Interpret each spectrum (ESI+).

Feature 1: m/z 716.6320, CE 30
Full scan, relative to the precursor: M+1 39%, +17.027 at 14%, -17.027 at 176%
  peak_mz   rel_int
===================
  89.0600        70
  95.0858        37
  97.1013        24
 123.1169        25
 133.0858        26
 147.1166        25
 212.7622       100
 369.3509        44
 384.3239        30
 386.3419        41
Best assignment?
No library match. No confident formula. By mass alone: 147.1166 C11H15+, 133.0858 C6H13O3+, 123.1169 C9H15+, 97.1013 C7H13+, 95.0858 C7H11+, 89.0600 C4H9O2+. RT 21.0 min.

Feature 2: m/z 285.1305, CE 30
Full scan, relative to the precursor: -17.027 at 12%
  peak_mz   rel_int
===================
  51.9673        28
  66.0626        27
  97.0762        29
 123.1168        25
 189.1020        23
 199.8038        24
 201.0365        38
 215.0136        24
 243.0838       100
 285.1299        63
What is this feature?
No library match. Formula candidates: C18H21OS+ (score 0.17, explains 37%). Precursor loses C3H6 to 243.0838. By mass alone: 123.1168 C9H15+, 97.0762 C5H9N2+. RT 21.0 min.

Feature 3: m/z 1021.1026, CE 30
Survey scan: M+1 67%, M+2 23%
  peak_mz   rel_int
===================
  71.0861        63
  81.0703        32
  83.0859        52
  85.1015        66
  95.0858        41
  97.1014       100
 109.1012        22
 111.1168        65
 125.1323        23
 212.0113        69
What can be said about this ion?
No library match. No confident formula. By mass alone: 125.1323 C9H17+, 111.1168 C8H15+, 109.1012 C8H13+, 97.1014 C7H13+, 95.0858 C7H11+, 85.1015 C6H13+, 83.0859 C6H11+, 81.0703 C6H9+, 71.0861 C5H11+. RT 21.0 min.

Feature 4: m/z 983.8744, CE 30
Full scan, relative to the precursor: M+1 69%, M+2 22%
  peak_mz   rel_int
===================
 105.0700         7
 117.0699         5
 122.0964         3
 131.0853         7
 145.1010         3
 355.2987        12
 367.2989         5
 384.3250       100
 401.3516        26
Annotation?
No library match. No confident formula. By mass alone: 131.0853 C10H11+, 105.0700 C8H9+. RT 21.0 min.

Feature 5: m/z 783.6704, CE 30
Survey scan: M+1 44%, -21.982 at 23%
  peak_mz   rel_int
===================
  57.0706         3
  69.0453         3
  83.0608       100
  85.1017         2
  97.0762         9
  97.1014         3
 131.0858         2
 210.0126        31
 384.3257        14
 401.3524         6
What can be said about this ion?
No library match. No confident formula. By mass alone: 97.0762 C5H9N2+, 83.0608 C4H7N2+. RT 21.0 min.

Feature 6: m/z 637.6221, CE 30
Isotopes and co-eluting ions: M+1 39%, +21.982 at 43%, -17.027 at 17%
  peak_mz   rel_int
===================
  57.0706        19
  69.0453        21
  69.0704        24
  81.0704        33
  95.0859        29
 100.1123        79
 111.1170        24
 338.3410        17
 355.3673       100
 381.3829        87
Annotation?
C40H81N2O3+; most likely C40H80N2O3 as [M+H]+. No structure assigned. RT 21.1 min.

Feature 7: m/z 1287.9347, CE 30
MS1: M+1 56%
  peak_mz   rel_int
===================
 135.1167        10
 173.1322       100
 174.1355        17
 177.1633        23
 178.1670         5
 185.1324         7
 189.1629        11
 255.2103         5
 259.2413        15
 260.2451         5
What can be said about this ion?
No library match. No confident formula. By mass alone: 173.1322 C13H17+, 135.1167 C10H15+. RT 21.1 min.

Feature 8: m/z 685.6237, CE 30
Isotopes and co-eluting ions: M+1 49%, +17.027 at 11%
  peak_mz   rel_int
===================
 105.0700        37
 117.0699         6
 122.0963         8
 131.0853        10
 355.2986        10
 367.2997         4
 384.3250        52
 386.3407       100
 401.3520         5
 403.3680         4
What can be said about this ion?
Ion formula probably C44H81N2O3+. RT 21.1 min.

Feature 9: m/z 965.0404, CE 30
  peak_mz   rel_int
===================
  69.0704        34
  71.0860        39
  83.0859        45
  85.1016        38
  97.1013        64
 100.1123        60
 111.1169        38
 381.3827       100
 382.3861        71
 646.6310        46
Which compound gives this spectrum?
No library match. No confident formula. By mass alone: 111.1169 C8H15+, 100.1123 C6H14N+, 97.1013 C7H13+, 85.1016 C6H13+, 83.0859 C6H11+, 71.0860 C5H11+, 69.0704 C5H9+. The spectrum may be mixed. RT 21.1 min.

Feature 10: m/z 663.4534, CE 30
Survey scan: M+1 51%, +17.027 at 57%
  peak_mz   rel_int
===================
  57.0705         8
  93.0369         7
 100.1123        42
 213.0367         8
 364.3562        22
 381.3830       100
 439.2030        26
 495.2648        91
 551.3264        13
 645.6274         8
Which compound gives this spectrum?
C42H64O4P+; most likely C42H63O4P as [M+H]+. No structure assigned. RT 21.1 min.

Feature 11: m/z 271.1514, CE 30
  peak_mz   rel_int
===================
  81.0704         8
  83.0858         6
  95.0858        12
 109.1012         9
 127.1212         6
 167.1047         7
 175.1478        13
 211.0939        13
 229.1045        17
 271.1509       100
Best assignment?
Ion formula probably C10H19N6O3+. This spectrum alone may not be enough to confirm it. (p = 0.59). RT 21.1 min.
Annotated peaks: m/z 271.1509 precursor | m/z 229.1045 C7H13N6O3+ loss of C3H6 | m/z 211.0939 C7H11N6O2+ loss of C3H8O | m/z 167.1047 C6H11N6+ loss of C4H8O3 | m/z 83.0858 C6H11+ loss of C4H8N6O3 | m/z 81.0704 C6H9+ loss of C4H10N6O3

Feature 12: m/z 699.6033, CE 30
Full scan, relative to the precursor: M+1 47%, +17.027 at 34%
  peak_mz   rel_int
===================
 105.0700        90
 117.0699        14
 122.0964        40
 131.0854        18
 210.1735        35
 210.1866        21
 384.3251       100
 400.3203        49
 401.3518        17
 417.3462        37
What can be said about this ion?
Ion formula probably C44H79N2O4+. (p = 0.64). RT 21.1 min.
Annotated peaks: m/z 401.3518 C26H45N2O+ | m/z 400.3203 C26H42NO2+ | m/z 131.0854 C10H11+ | m/z 122.0964 C8H12N+ | m/z 117.0699 C9H9+ | m/z 105.0700 C8H9+
Candidates for C44H78N2O4 [M+H]+, with the chance of each: CCCCCCC(O)CC=CCCCCCCCC(=O)NCc1cccc(CNC(=O)CCCCCCCCCCC(O)CCCCCC)c1 (in silico) (0.15) | other (0.85)

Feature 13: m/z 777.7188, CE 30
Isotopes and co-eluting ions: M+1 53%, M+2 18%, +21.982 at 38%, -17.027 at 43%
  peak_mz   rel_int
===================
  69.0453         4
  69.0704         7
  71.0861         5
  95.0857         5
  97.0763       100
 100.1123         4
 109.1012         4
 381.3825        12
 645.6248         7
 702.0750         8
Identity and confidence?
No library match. No confident formula. By mass alone: 97.0763 C5H9N2+, 95.0857 C7H11+, 69.0704 C5H9+. RT 21.1 min.

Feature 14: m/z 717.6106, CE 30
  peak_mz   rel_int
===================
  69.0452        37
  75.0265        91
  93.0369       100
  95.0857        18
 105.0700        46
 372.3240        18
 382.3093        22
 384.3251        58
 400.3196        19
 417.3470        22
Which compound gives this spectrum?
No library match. No confident formula. By mass alone: 105.0700 C8H9+, 95.0857 C7H11+, 69.0452 C3H5N2+. The spectrum may be mixed. RT 21.1 min.

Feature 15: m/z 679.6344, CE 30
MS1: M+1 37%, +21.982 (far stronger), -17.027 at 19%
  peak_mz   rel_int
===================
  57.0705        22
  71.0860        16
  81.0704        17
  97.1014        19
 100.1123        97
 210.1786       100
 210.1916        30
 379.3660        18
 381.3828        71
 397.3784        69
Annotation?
Ion formula C42H83N2O4+; adduct and structure open. (p = 0.95). RT 21.1 min.
Annotated peaks: m/z 397.3784 C24H49N2O2+ | m/z 100.1123 C6H14N+ | m/z 97.1014 C7H13+ | m/z 81.0704 C6H9+ | m/z 71.0860 C5H11+ | m/z 57.0705 C4H9+

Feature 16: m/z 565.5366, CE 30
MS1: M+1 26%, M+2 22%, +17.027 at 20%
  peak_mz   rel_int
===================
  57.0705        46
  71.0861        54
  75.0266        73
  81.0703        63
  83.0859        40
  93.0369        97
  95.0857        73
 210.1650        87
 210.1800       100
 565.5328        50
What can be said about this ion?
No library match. No confident formula. By mass alone: 95.0857 C7H11+, 83.0859 C6H11+, 81.0703 C6H9+, 71.0861 C5H11+. RT 21.1 min.

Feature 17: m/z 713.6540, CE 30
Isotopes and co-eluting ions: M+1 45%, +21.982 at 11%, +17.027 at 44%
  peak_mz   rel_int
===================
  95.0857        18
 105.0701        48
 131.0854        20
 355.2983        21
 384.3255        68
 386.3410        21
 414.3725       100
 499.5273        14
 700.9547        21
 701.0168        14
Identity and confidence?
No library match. Formula candidates: C46H85N2O3+ (score 0.70, explains 54%). Top candidate: [M+H]+ of C46H84N2O3. If C46H85N2O3+: fragments: 414.3725 C28H48NO+, 386.3410 C26H44NO+, 384.3255 C26H42NO+, 131.0854 C10H11+, 105.0701 C8H9+, 95.0857 C7H11+. RT 21.1 min.

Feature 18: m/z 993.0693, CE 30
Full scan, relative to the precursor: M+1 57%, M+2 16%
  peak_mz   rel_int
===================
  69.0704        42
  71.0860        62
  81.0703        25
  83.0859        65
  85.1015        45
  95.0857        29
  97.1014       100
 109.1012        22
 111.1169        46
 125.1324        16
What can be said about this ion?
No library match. No confident formula. By mass alone: 125.1324 C9H17+, 111.1169 C8H15+, 109.1012 C8H13+, 97.1014 C7H13+, 95.0857 C7H11+, 85.1015 C6H13+, 83.0859 C6H11+, 81.0703 C6H9+, 71.0860 C5H11+, 69.0704 C5H9+. RT 21.1 min.

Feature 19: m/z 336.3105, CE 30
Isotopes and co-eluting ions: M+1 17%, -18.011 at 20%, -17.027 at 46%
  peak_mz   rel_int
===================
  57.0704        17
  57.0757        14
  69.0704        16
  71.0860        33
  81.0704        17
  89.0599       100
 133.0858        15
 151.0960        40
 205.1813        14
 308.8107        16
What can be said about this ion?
[M+NH4]+ of C18H38O4; a weak lead is Triethylene Glycol Monododecyl Ether, CCCCCCCCCCCCOCCOCCOCCO or something close to it. (p = 0.65). RT 21.1 min.
Annotated peaks: m/z 151.0960 C6H15O4+ loss of C12H27N | m/z 81.0704 C6H9+ | m/z 71.0860 C5H11+ | m/z 69.0704 C5H9+ | m/z 57.0704 C4H9+
Candidates for C18H38O4 [M+NH4]+, with the chance of each: Triethylene Glycol Monododecyl Ether, CCCCCCCCCCCCOCCOCCOCCO (0.65) | other (0.35)

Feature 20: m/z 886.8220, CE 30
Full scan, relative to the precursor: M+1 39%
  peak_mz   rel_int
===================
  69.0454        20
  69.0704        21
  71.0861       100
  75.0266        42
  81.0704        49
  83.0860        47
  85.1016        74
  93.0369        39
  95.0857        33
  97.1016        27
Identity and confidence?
Ion formula probably C57H108NO5+. This spectrum alone may not be enough to confirm it. (p = 0.72). RT 21.1 min.
Annotated peaks: m/z 97.1016 C7H13+ | m/z 95.0857 C7H11+ | m/z 85.1016 C6H13+ | m/z 83.0860 C6H11+ | m/z 81.0704 C6H9+ | m/z 71.0861 C5H11+ | m/z 69.0704 C5H9+

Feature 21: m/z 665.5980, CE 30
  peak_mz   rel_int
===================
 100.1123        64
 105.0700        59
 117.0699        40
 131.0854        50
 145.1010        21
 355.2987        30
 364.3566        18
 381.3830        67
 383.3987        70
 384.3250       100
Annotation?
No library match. No confident formula. By mass alone: 145.1010 C11H13+, 131.0854 C10H11+, 117.0699 C9H9+, 105.0700 C8H9+, 100.1123 C6H14N+. The spectrum may be mixed. RT 21.1 min.

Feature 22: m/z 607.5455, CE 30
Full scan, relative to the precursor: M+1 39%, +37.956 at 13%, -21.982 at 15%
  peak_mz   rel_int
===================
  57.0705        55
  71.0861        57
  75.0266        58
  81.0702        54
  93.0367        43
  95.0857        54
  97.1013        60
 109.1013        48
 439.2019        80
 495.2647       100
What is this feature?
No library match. No confident formula. By mass alone: 109.1013 C8H13+, 97.1013 C7H13+, 95.0857 C7H11+, 81.0702 C6H9+, 71.0861 C5H11+. RT 21.1 min.

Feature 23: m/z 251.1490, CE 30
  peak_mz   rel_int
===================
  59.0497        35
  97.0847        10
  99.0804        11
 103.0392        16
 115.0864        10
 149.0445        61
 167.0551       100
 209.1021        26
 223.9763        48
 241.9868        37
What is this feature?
Reads as siloxane background ion. (p = 0.95). RT 21.1 min.

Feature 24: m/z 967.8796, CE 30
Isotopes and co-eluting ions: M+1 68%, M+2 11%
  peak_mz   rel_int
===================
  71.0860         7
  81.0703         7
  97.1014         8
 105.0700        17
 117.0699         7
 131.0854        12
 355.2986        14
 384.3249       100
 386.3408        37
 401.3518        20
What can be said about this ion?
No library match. No confident formula. By mass alone: 131.0854 C10H11+, 117.0699 C9H9+, 105.0700 C8H9+, 97.1014 C7H13+, 81.0703 C6H9+, 71.0860 C5H11+. RT 21.1 min.

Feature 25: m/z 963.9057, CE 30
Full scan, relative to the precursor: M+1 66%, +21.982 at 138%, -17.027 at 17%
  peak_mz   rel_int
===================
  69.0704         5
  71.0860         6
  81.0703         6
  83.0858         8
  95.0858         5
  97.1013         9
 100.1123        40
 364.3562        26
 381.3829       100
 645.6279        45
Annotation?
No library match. No confident formula. By mass alone: 100.1123 C6H14N+, 97.1013 C7H13+, 95.0858 C7H11+, 83.0858 C6H11+, 81.0703 C6H9+, 71.0860 C5H11+, 69.0704 C5H9+. RT 21.1 min.

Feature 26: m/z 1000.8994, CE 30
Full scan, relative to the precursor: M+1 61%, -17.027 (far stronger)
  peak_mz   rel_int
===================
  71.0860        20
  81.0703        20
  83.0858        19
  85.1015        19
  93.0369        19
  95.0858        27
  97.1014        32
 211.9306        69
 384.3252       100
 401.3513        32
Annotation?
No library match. No confident formula. By mass alone: 97.1014 C7H13+, 95.0858 C7H11+, 85.1015 C6H13+, 83.0858 C6H11+, 81.0703 C6H9+, 71.0860 C5H11+. RT 21.1 min.

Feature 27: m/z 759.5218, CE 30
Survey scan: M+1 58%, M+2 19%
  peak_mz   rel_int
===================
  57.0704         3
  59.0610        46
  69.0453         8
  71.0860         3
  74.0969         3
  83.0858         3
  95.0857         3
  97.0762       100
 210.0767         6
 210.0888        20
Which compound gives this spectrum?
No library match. No confident formula. By mass alone: 97.0762 C5H9N2+, 69.0453 C3H5N2+. RT 21.1 min.

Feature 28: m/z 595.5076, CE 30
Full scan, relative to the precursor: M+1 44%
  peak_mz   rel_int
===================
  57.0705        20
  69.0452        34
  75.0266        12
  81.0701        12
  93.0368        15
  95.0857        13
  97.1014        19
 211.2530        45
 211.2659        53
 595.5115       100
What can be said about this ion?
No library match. No confident formula. By mass alone: 97.1014 C7H13+, 95.0857 C7H11+, 81.0701 C6H9+, 69.0452 C3H5N2+. RT 21.1 min.

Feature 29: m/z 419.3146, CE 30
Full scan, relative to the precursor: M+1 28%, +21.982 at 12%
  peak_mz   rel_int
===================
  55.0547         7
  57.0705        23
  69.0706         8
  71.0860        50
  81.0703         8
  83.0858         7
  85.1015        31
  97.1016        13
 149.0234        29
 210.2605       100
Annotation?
C26H43O4+; most likely C26H42O4 as [M+H]+. No structure assigned. (p = 0.82). RT 21.1 min.
Annotated peaks: m/z 149.0234 C8H5O3+ | m/z 97.1016 C7H13+ | m/z 85.1015 C6H13+ | m/z 83.0858 C6H11+ | m/z 81.0703 C6H9+ | m/z 71.0860 C5H11+ | m/z 69.0706 C5H9+ | m/z 57.0705 C4H9+ | m/z 55.0547 C4H7+
Candidates for C26H42O4 [M+H]+, with the chance of each: Maxacalcitol, C=C1C(=CC=C2CCCC3(C)C2CCC3C(C)OCCC(C)(C)O)CC(O)CC1O (0.44) | Diisononyl phthalate, CC(C)CCCCCCOC(=O)c1ccccc1C(=O)OCCCCCCC(C)C (0.13) | Dinonyl phthalate, CCCCCCCCCOC(=O)c1ccccc1C(=O)OCCCCCCCCC (0.04) | other (0.39)

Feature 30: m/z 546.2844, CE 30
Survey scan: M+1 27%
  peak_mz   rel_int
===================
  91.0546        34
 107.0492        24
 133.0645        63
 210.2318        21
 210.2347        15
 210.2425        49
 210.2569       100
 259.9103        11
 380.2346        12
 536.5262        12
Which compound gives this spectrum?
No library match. No confident formula. By mass alone: 133.0645 C9H9O+, 107.0492 C7H7O+, 91.0546 C7H7+. RT 21.1 min.

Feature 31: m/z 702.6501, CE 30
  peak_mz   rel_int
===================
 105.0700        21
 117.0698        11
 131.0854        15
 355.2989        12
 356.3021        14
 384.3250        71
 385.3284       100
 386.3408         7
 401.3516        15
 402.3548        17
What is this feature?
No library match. No confident formula. By mass alone: 131.0854 C10H11+, 117.0698 C9H9+, 105.0700 C8H9+. The spectrum may be mixed. RT 21.1 min.

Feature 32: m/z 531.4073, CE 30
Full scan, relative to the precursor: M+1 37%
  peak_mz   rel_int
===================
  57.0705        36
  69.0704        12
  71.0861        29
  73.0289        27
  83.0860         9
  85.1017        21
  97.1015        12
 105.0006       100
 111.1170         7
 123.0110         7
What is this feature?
Likely CCCCCCCCCCCCOC(=O)CCSCCC(=O)OCCCCCCC(O)CCCCC or a close isomer (C30H58O5S, [M+H]+). (p = 0.85). RT 21.2 min.
Annotated peaks: m/z 123.0110 C3H7O3S+ | m/z 111.1170 C8H15+ | m/z 105.0006 C3H5O2S+ | m/z 97.1015 C7H13+ | m/z 85.1017 C6H13+ | m/z 83.0860 C6H11+ | m/z 73.0289 C3H5O2+ | m/z 71.0861 C5H11+ | m/z 69.0704 C5H9+ | m/z 57.0705 C4H9+
Candidates for C30H58O5S [M+H]+, with the chance of each: Didodecyl 3,3'-sulphinylbispropionate, CCCCCCCCCCCCOC(=O)CC[S+]([O-])CCC(=O)OCCCCCCCCCCCC (0.30) | CCCCCCCCCCCCOC(=O)CCSCCC(=O)OCCCCCCC(O)CCCCC (0.05) | CCCCCCCCCCCCOC(=O)CCSCC(O)C(=O)OCCCCCCCCCCCC (0.04) | CC(C)CCCCCCCCCOC(=O)CC[S+]([O-])CCC(=O)OCCCCCCCCCC(C)C (in silico) (0.03) | CCCCCCCCCCCCOC(=O)CCSCCC(=O)OCCCCCCCCCCCCO (in silico) (0.03) | other (0.55)

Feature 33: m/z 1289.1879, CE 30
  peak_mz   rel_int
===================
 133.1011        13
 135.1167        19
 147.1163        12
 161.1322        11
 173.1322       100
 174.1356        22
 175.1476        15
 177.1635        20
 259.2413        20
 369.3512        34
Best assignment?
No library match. No confident formula. By mass alone: 173.1322 C13H17+, 161.1322 C12H17+, 135.1167 C10H15+, 133.1011 C10H13+. RT 21.2 min.

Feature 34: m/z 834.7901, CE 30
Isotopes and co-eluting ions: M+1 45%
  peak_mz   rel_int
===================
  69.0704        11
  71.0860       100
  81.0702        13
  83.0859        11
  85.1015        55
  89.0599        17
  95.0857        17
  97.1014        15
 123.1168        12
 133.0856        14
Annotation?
Ion formula probably C53H104NO5+. RT 21.2 min.
Annotated peaks: m/z 123.1168 C9H15+ | m/z 97.1014 C7H13+ | m/z 95.0857 C7H11+ | m/z 85.1015 C6H13+ | m/z 83.0859 C6H11+ | m/z 81.0702 C6H9+ | m/z 71.0860 C5H11+ | m/z 69.0704 C5H9+

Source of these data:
Instrument: Thermo Q Exactive HF-X Orbitrap
Study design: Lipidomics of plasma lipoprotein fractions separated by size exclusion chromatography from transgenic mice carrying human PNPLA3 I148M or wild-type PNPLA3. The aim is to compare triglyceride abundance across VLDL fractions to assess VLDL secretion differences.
Run type: pooled QC
Method: reversed phase C30, polarity switching
Sample metadata: material: Blood (plasma); sample source: Plasma VLDL Fraction; sec fraction: QC Pool
Study: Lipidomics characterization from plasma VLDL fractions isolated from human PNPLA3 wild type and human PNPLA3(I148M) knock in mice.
